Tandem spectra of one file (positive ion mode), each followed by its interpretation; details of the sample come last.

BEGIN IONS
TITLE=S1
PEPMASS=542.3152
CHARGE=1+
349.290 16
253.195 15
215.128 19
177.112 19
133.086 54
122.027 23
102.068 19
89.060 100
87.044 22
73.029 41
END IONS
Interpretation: Likely formula C24H44O12 ([M+NH4]+, ion C24H48NO12+). A better scan would help confirm this. Estimated probability 0.70. Elutes at 264 s.
Assigned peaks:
  73.029 C3H5O2+
  87.044 C4H7O2+
  89.060 C4H9O2+
  177.112 C8H17O4+
  215.128 C11H19O4+
  253.195 C19H25+

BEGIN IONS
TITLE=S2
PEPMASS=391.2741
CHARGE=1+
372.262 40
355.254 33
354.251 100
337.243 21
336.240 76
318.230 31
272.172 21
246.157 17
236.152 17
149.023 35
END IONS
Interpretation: No annotation. Elutes at 277 s.

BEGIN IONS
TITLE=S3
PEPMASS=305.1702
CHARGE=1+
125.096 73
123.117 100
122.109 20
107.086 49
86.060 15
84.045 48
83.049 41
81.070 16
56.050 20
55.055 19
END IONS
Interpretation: Candidate ion formulas, none certain: C13H25N2O6+ (score 0.41, explains 93%). By mass alone: 125.096 C8H13O+, 123.117 C9H15+, 107.086 C8H11+, 86.060 C4H8NO+, 84.045 C4H6NO+, 83.049 C5H7O+, 81.070 C6H9+, 56.050 C3H6N+, 55.055 C4H7+. Possible markers: 84.045 (glutamate or glutamine fragment). Elutes at 284 s.

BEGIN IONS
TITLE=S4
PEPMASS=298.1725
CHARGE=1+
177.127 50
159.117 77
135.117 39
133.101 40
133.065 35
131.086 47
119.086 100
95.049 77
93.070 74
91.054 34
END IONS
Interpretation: By mass alone: 95.049 C6H7O+, 93.070 C7H9+, 91.054 C7H7+. Possible markers: 91.054 (benzyl or tropylium). Elutes at 288 s.

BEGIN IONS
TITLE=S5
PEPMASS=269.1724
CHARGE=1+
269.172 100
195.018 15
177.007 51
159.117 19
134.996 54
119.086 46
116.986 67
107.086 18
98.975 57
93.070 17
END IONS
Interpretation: Unknown. Elutes at 288 s.

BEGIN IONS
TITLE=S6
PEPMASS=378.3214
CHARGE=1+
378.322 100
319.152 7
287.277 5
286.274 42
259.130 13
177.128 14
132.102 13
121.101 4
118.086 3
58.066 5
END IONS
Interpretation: Best ion formula, uncertain: C20H44NO5+. Estimated probability 0.60. Elutes at 309 s.
Assigned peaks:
  58.066 C3H8N+
  118.086 C5H12NO2+
  121.101 C9H13+
  132.102 C6H14NO2+
  177.128 C12H17O+
  286.274 C17H36NO2+ loss of C3H8O3
  378.322 C20H44NO5+ (precursor)

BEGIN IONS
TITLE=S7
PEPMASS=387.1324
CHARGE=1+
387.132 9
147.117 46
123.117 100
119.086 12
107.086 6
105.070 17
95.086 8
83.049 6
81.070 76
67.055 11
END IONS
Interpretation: Candidate ion formulas, none certain: C14H29O8P2+ (score 0.10, explains 88%). By mass alone: 147.117 C11H15+, 123.117 C9H15+, 119.086 C9H11+, 107.086 C8H11+, 105.070 C8H9+, 95.086 C7H11+, 83.049 C5H7O+, 81.070 C6H9+, 67.055 C5H7+. Elutes at 319 s.

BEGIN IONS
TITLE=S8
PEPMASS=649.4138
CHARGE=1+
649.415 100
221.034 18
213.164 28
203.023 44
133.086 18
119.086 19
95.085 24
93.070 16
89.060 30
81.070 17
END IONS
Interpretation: Likely formula C31H62O12 ([M+Na]+, ion C31H62NaO12+). This ion alone may not settle the call. Estimated probability 0.75. Elutes at 353 s.
Assigned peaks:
  81.070 C6H9+
  89.060 C4H9O2+
  93.070 C7H9+
  95.085 C7H11+
  119.086 C9H11+
  213.164 C16H21+
  649.415 C31H62NaO12+ (precursor)

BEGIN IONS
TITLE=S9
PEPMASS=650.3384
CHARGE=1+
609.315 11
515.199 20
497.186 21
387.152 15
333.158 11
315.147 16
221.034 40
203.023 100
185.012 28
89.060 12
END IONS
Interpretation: By mass alone: 89.060 C4H9O2+. Elutes at 356 s.

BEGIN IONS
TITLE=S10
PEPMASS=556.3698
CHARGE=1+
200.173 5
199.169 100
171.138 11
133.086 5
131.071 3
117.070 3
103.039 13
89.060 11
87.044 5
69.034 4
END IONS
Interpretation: Tentatively CCCCCCCCCC(=O)OCCOCCOCCOCCOCCOCCOCCOCC(=O)O (C26H50O11, [M+NH4]+). Estimated probability 0.61. Elutes at 361 s.
Assigned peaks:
  69.034 C4H5O+
  87.044 C4H7O2+
  89.060 C4H9O2+
  103.039 C4H7O3+
  171.138 C10H19O2+
  199.169 C12H23O2+
Candidates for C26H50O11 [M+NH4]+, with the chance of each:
  CCCCCCCCCC(=O)OCCOCCOCCOCCOCCOCCOCCOCC(=O)O, p=61%
  other, p=39%

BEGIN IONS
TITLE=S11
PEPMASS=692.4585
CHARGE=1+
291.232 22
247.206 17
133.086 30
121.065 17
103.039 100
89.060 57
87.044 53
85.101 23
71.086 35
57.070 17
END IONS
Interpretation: Tentatively CCCCCCCCCc1ccc(OCCOCCOCCOCCOCCOCCOCCOCCOCCOCC(=O)O)cc1 or a related isomer (C35H62O12, [M+NH4]+). Estimated probability 0.53. Elutes at 407 s.
Assigned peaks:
  57.070 C4H9+
  71.086 C5H11+
  85.101 C6H13+
  87.044 C4H7O2+
  89.060 C4H9O2+
  103.039 C4H7O3+
  121.065 C8H9O+
  247.206 C17H27O+
  291.232 C19H31O2+
Candidates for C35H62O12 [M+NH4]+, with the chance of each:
  CCCCCCCCCc1ccc(OCCOCCOCCOCCOCCOCCOCCOCCOCCOCC(=O)O)cc1, p=42%
  CCC(C)CCC(CC)c1ccc(OCCOCCOCCOCCOCCOCCOCCOCCOCCOCC(=O)O)cc1, p=6%
  other, p=52%

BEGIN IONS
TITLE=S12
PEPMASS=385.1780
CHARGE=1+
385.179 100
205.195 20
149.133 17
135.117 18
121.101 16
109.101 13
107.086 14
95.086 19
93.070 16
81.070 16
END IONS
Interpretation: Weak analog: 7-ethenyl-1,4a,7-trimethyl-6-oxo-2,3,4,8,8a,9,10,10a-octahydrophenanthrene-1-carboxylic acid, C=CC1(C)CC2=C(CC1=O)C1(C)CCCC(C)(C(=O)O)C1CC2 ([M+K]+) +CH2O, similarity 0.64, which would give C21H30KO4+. Candidate ion formulas, none certain: C26H25O3+ (score 0.24, explains 97%). By mass alone: 149.133 C11H17+, 135.117 C10H15+, 121.101 C9H13+, 109.101 C8H13+, 107.086 C8H11+, 95.086 C7H11+, 93.070 C7H9+, 81.070 C6H9+. Elutes at 408 s.

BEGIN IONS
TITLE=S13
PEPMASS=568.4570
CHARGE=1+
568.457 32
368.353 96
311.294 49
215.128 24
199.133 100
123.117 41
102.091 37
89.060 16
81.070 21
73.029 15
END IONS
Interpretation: Best ion formula, uncertain: C33H62NO6+. Estimated probability 0.59. Elutes at 452 s.
Assigned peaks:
  73.029 C3H5O2+
  81.070 C6H9+
  102.091 C5H12NO+
  123.117 C9H15+
  199.133 C11H19O3+
  215.128 C11H19O4+
  311.294 C20H39O2+
  368.353 C23H46NO2+
  568.457 C33H62NO6+ (precursor)

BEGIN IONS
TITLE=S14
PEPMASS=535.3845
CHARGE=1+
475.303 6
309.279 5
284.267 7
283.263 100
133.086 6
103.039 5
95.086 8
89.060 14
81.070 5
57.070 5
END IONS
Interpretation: Tentatively CCCCCCCCCCCCCCCC(=O)OCCOCCOCCOCCOCCOCC(=O)O or a related isomer (C28H54O9, [M+H]+). Estimated probability 0.59. Elutes at 482 s.
Assigned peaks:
  57.070 C4H9+
  81.070 C6H9+
  89.060 C4H9O2+
  95.086 C7H11+
  103.039 C4H7O3+
  283.263 C18H35O2+
  309.279 C20H37O2+
Candidates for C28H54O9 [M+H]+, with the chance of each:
  CCCCCCCCCCCCCCCC(=O)OCCOCCOCCOCCOCCOCC(=O)O, p=59%
  other, p=41%

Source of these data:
Source: Homo sapiens
Acquired on: Q Exactive
Study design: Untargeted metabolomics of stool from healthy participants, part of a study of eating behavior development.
Method: C18 RP-UHPLC, Q Exactive, positive mode
Clinical group: healthy
Extract: ethanol-water (9:1)
Material: stool
Title: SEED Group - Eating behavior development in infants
